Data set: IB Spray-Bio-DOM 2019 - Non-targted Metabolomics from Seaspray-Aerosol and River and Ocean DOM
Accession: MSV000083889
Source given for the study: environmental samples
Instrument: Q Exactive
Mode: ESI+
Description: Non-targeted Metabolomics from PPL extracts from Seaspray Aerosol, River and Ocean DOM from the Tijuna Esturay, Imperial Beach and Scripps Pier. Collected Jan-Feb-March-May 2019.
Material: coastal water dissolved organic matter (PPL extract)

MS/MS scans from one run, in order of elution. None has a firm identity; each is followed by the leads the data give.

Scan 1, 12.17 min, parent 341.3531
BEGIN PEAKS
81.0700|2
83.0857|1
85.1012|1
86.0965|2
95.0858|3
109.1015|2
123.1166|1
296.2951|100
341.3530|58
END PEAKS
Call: [M+H]+ of C21H44N2O; probably N-[3-(dimethylamino)propyl]hexadecanamide, CCCCCCCCCCCCCCCC(=O)NCCCN(C)C or a near isomer.
Possible structures for C21H44N2O [M+H]+ (probability): N-[3-(dimethylamino)propyl]hexadecanamide, CCCCCCCCCCCCCCCC(=O)NCCCN(C)C, p=0.70; not listed, p=0.30
Annotated peaks: 341.3530 precursor; 296.2951 C19H38NO+ loss of C2H7N

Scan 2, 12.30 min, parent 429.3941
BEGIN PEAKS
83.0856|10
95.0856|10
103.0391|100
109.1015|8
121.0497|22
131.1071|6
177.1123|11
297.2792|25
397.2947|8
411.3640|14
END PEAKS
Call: Ion formula probably C26H53O4+.
Annotated peaks: 297.2792 C19H37O2+; 131.1071 C7H15O2+; 121.0497 C4H9O4+; 109.1015 C8H13+; 103.0391 C4H7O3+; 95.0856 C7H11+; 83.0856 C6H11+

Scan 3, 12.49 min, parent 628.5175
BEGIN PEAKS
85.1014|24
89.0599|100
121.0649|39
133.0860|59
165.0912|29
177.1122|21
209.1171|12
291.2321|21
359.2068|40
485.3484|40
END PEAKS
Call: [M+NH4]+ of C36H66O7; a weak lead is CCCCCCCCCCCCCCCCCCc1ccc(OCCOCCOCCOCCOCCOCCO)cc1 or something close to it.
Possible structures for C36H66O7 [M+NH4]+ (probability): CCCCCCCCCCCCCCCCCCc1ccc(OCCOCCOCCOCCOCCOCCO)cc1, p=0.32; not listed, p=0.68
Annotated peaks: 485.3484 C27H49O7+; 359.2068 C18H31O7+; 291.2321 C19H31O2+; 209.1171 C12H17O3+; 165.0912 C10H13O2+; 121.0649 C8H9O+; 85.1014 C6H13+

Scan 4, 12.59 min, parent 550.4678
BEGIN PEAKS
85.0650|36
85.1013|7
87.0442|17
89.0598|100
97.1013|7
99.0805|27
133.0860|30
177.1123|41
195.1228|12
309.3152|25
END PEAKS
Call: C30H64NO7+; most likely C30H60O7 as [M+NH4]+. No structure assigned.
Annotated peaks: 195.1228 C8H19O5+; 99.0805 C6H11O+; 97.1013 C7H13+; 87.0442 C4H7O2+; 85.1013 C6H13+; 85.0650 C5H9O+

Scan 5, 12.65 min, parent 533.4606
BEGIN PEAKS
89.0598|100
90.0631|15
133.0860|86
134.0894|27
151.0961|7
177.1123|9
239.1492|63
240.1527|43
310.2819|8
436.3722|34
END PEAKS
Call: C30H62NO6+; most likely C30H58O6 as [M+NH4]+. No structure assigned. The selected precursor is its M+1 isotope peak.

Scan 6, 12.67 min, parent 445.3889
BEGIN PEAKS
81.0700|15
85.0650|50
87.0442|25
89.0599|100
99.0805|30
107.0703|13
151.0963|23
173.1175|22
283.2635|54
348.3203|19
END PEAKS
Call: Ion formula probably C26H53O5+. Another ion of the same compound would help confirm this.
Annotated peaks: 283.2635 C18H35O2+; 173.1175 C9H17O3+; 151.0963 C6H15O4+; 107.0703 C4H11O3+; 99.0805 C6H11O+; 87.0442 C4H7O2+; 85.0650 C5H9O+; 81.0700 C6H9+

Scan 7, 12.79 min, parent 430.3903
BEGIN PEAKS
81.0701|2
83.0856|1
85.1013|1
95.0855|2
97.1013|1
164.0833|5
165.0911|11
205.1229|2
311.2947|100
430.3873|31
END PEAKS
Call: Ion formula probably C25H52NO4+. This scan alone may not settle the call.
Possible structures for C25H52NO4 [M]+ (probability): bis(2-hydroxyethyl)-methyl-(2-octadecanoyloxyethyl)azanium, CCCCCCCCCCCCCCCCCC(=O)OCC[N+](C)(CCO)CCO, p=0.26; not listed, p=0.74
Annotated peaks: 430.3873 precursor; 311.2947 C20H39O2+; 165.0911 C10H13O2+

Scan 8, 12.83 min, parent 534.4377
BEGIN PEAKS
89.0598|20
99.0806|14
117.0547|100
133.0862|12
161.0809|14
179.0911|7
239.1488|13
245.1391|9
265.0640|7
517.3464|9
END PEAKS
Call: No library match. Tentative formulas, best first: C29H60NO7+ 0.68. Top candidate: [M+NH4]+ of C29H56O7. Assuming C29H60NO7+: fragments: 245.1391 C12H21O5+, 239.1488 C10H23O6+, 179.0911 C7H15O5+, 161.0809 C7H13O4+, 117.0547 C5H9O3+, 99.0806 C6H11O+.

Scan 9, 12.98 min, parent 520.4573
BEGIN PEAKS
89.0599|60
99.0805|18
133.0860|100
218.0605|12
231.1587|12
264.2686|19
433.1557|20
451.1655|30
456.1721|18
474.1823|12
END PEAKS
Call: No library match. Tentative formulas, best first: C29H62NO6+ 0.27. Fragments with one fitting formula: 99.0805 C6H11O+, 89.0599 C4H9O2+.

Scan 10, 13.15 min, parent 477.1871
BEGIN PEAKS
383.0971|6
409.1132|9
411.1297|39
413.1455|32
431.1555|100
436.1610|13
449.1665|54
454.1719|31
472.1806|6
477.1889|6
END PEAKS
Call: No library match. No confident formula.

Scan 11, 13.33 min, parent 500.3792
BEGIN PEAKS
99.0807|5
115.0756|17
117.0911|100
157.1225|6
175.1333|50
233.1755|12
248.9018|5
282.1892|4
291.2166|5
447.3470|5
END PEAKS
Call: Likely PPG (8), CC(O)COC(C)COC(C)COC(C)COC(C)COC(C)COC(C)COC(C)CO (C24H50O9, [M+NH4]+).
Possible structures for C24H50O9 [M+NH4]+ (probability): PPG (8), CC(O)COC(C)COC(C)COC(C)COC(C)COC(C)COC(C)COC(C)CO, p=0.76; OCCCOCCCOCCCOCCCOCCCOCCCOCCCOCCCO, p=0.05; CC(O)COC(C)COC(C)COC(C)COCC(C)OCC(C)OCC(C)OCC(C)O, p=0.04; not listed, p=0.15
Annotated peaks: 233.1755 C12H25O4+; 175.1333 C9H19O3+; 157.1225 C9H17O2+; 117.0911 C6H13O2+; 115.0756 C6H11O2+; 99.0807 C6H11O+

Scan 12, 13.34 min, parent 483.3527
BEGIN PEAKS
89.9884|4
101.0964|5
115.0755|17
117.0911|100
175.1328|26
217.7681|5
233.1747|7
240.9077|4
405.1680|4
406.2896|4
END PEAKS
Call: [M+H]+ of C24H50O9; best candidate, uncertain: PPG (8), CC(O)COC(C)COC(C)COC(C)COC(C)COC(C)COC(C)COC(C)CO. Likely class: Organooxygen compounds.
Possible structures for C24H50O9 [M+H]+ (probability): PPG (8), CC(O)COC(C)COC(C)COC(C)COC(C)COC(C)COC(C)COC(C)CO, p=0.62; CC(O)COC(C)COC(C)COC(C)COCC(C)OCC(C)OCC(C)OCC(C)O, p=0.06; OCCCOCCCOCCCOCCCOCCCOCCCOCCCOCCCO, p=0.06; not listed, p=0.26
Annotated peaks: 233.1747 C12H25O4+; 175.1328 C9H19O3+; 117.0911 C6H13O2+; 115.0755 C6H11O2+; 101.0964 C6H13O+

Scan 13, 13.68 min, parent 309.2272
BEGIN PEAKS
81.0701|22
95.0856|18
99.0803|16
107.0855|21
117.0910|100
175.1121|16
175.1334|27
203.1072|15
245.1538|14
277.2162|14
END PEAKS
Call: Ion formula probably C15H33O6+.
Possible structures for C15H32O6 [M+H]+ (probability): PPG (5), CC(O)COC(C)COC(C)COC(C)COC(C)CO, p=0.18; CC(O)COCC(C)OC(C)COCC(C)OC(C)CO, p=0.05; CC(O)COC(C)COCC(C)OCC(C)OCC(C)O, p=0.04; not listed, p=0.73
Annotated peaks: 175.1334 C9H19O3+; 117.0910 C6H13O2+; 107.0855 C8H11+; 99.0803 C6H11O+; 95.0856 C7H11+; 81.0701 C6H9+

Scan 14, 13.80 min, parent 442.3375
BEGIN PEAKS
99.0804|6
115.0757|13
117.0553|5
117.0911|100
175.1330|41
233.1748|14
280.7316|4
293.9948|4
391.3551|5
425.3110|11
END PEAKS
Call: [M+NH4]+ of C21H44O8; probably PPG (7), CC(O)COC(C)COC(C)COC(C)COC(C)COC(C)COC(C)CO or a near isomer. Likely class: Organooxygen compounds.
Possible structures for C21H44O8 [M+NH4]+ (probability): PPG (7), CC(O)COC(C)COC(C)COC(C)COC(C)COC(C)COC(C)CO, p=0.38; CC(O)COCC(C)OCC(C)OCC(C)OCC(C)OCC(C)OCC(C)O, p=0.04; not listed, p=0.58
Annotated peaks: 425.3110 C21H45O8+ loss of NH3; 233.1748 C12H25O4+; 175.1330 C9H19O3+; 117.0911 C6H13O2+; 117.0553 C5H9O3+; 115.0757 C6H11O2+; 99.0804 C6H11O+

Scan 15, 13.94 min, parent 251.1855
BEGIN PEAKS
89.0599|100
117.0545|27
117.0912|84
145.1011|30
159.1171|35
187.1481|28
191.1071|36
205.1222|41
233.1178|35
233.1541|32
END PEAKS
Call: Ion formula probably C12H27O5+.
Possible structures for C12H26O5 [M+H]+ (probability): 3,6,9,12,15-Pentaoxaheptadecane, CCOCCOCCOCCOCCOCC, p=0.15; not listed, p=0.85
Annotated peaks: 117.0912 C6H13O2+; 117.0545 C5H9O3+; 89.0599 C4H9O2+
